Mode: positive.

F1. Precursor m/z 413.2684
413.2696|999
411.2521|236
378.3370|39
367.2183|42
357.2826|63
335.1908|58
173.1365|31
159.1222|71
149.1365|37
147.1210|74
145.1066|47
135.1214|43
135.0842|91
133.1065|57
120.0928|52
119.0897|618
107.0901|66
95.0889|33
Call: C24H38NaO4+; most likely C24H38O4 as [M+Na]+. No structure assigned. RT 356 s.

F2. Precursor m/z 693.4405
693.4409|999 C33H66NaO13+ (precursor)
623.4255|7
622.4238|42
621.4199|127 C30H62NaO11+
Call: C33H66NaO13+; most likely C33H66O13 as [M+Na]+. No structure assigned. This ion alone may not settle the call. RT 362 s.

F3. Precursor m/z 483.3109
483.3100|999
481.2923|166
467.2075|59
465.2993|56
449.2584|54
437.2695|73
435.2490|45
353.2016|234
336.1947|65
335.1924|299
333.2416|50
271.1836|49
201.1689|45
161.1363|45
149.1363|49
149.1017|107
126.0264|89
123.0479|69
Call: Mass differences fit H2O to 465.2993, C2H6O to 437.2695. RT 363 s.

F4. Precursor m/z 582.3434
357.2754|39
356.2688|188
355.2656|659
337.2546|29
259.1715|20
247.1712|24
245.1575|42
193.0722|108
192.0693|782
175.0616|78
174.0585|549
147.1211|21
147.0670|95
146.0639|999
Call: Ion formula C34H48NO7+; adduct and structure open. A better scan would help confirm this. Some main peaks are unassigned, so the spectrum may be mixed. RT 375 s.

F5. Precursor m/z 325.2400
308.2343|72
307.2305|428 C19H31O3+
280.2362|106
279.2352|999 C18H31O2+
250.0612|67
223.1764|54
209.1575|85
196.1478|68
195.1399|196 C12H19O2+
155.1134|131
153.1316|86
153.0947|292
135.1203|112
123.0485|186
121.1044|110
107.0888|71
105.0749|59
91.0589|57
Call: Ion formula probably C19H33O4+. RT 378 s.

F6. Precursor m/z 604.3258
604.3261|716 C34H47NNaO7+ (precursor)
467.2713|57
450.2645|21
449.2596|123 C28H35NO4+•
447.2426|22
431.2554|50 C27H36NaO3+
414.2719|95
413.2684|360
358.2878|27
357.2814|210 C24H37O2+
355.2657|47 C24H35O2+
215.0544|114
214.0514|999 C12H8NO3+
192.0686|38
146.0636|31
Call: Ion formula probably C34H47NNaO7+. RT 378 s.
Possible structures for C34H47NO7 [M+Na]+ (probability): CC(CCC(=O)O)C1CCC2C3C(O)CC4CC(OC(=O)CC5C(=O)Nc6ccccc65)CCC4(C)C3CC(O)C12C (in silico) 23%; something else 77%

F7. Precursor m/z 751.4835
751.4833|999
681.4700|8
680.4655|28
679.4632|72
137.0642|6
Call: Ion formula probably C36H72NaO14+. This ion alone may not settle the call. RT 380 s.

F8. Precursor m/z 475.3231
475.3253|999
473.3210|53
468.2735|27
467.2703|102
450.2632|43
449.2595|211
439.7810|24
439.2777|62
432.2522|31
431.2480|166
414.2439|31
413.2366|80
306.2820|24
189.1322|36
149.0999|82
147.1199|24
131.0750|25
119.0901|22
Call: Unknown. RT 380 s.

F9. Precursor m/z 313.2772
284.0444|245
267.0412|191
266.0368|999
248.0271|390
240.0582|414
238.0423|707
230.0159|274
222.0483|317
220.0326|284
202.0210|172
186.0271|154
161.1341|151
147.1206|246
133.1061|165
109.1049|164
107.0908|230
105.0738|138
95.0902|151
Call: Ion formula probably C19H37O3+. The call may need more than this one scan. Some main peaks are unassigned, so the spectrum may be mixed. RT 382 s.

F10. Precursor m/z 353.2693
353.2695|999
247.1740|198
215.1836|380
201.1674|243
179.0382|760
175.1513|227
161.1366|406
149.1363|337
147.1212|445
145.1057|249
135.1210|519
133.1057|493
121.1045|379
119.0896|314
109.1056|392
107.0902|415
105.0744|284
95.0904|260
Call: Ion formula probably C21H37O4+. A better scan would help confirm this. Some main peaks are unassigned, so the spectrum may be mixed. RT 383 s.

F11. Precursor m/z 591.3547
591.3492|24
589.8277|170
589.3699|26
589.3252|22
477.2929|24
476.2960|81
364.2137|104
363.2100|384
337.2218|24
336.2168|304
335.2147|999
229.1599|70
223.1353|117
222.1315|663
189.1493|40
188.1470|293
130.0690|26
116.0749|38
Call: Ion formula probably C34H47N4O5+. RT 385 s.

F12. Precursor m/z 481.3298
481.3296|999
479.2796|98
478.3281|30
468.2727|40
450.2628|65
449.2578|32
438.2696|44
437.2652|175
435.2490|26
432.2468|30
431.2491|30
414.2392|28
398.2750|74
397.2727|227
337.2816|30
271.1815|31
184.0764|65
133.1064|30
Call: No annotation. RT 387 s.

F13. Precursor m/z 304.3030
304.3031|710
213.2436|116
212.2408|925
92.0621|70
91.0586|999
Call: Ion formula C21H38N+; adduct and structure open. A better scan would help confirm this. Some main peaks are unassigned, so the spectrum may be mixed. RT 388 s.

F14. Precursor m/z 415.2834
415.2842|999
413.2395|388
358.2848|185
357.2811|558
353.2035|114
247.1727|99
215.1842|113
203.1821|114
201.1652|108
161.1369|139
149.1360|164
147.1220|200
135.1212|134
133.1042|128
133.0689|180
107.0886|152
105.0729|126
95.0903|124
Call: Ion formula C24H40NaO4+; adduct and structure open. A better scan would help confirm this. Some main peaks are unassigned, so the spectrum may be mixed. RT 389 s.

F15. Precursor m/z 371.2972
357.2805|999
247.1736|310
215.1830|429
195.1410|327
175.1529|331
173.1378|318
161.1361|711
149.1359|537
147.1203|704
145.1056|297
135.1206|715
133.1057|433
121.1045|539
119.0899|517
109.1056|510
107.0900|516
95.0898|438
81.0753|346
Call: Ion formula C25H39O2+; adduct and structure open. A better scan would help confirm this. Some main peaks are unassigned, so the spectrum may be mixed. RT 390 s.

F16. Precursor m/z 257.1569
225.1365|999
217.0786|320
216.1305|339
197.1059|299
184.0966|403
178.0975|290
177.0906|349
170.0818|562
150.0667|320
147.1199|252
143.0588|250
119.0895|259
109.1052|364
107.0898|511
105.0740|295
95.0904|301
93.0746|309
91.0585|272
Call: Not annotated. RT 390 s.

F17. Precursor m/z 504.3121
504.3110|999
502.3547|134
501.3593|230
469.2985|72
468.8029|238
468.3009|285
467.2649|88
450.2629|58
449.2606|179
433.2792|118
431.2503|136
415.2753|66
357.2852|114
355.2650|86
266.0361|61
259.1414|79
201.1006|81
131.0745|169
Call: Not annotated. RT 392 s.

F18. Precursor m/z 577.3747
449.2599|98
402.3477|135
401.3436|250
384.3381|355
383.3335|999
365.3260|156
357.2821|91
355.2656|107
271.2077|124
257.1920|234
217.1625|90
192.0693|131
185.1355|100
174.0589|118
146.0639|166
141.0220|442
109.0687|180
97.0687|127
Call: C33H53O8+; most likely C33H52O8 as [M+H]+. No structure assigned. RT 392 s.

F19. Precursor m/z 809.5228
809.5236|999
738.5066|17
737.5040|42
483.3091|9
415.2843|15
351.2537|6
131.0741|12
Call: Ion formula probably C39H78NaO15+. This ion alone may not settle the call. RT 396 s.

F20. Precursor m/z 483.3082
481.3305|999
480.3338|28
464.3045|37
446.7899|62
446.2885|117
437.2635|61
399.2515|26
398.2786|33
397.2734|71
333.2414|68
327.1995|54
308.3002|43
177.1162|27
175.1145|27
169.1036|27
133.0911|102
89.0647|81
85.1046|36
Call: Ion formula probably C28H44NaO5+. This ion alone may not settle the call. RT 399 s.

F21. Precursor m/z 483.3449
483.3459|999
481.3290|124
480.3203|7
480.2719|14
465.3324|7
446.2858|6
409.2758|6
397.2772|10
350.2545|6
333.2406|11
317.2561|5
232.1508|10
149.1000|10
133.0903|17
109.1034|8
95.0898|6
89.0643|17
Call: Tentative formulas, best first: C26H47N2O6+ (score 0.52, explains 57%). If C26H47N2O6+: fragment formulas: 465.3324 C26H45N2O5+, 350.2545 C17H36NO6+, 333.2406 C16H33N2O5+. RT 403 s.

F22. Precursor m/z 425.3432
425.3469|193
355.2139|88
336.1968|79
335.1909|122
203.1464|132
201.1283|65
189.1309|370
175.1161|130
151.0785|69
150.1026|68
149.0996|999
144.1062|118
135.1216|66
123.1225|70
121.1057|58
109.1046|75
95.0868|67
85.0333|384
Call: Ion formula probably C29H45O2+. Some main peaks are unassigned, so the spectrum may be mixed. RT 403 s.

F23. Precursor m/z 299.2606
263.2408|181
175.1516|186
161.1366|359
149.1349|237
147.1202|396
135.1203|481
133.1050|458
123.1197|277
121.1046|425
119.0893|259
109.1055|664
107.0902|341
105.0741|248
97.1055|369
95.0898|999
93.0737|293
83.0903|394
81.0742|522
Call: Ion formula C18H35O3+; adduct and structure open. A better scan would help confirm this. Some main peaks are unassigned, so the spectrum may be mixed. RT 405 s.

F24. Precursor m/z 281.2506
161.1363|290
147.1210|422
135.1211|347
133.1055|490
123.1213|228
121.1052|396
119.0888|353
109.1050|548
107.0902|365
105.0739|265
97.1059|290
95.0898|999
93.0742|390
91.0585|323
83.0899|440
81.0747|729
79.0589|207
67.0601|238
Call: Ion formula C18H33O2+; adduct and structure open. Some main peaks are unassigned, so the spectrum may be mixed. RT 406 s.

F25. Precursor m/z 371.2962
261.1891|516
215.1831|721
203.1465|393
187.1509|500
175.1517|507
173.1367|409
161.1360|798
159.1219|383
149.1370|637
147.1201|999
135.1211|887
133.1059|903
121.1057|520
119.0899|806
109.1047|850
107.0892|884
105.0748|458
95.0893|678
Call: Ion formula probably C25H39O2+. A better scan would help confirm this. Some main peaks are unassigned, so the spectrum may be mixed. RT 421 s.

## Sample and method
Sample origin: Mus musculus
MS platform: impact
This injection: extract: 50% methanol; material: feces; time: day 24 post-infection; method: LC-MS C18 positive ESI, maXis Impact; treatment: Trypanosoma cruzi infection (CL+Luc); infection phase: post; latitude and longitude as deposited: 32.84 N, 117.26 W; health: Chagas disease (infected)
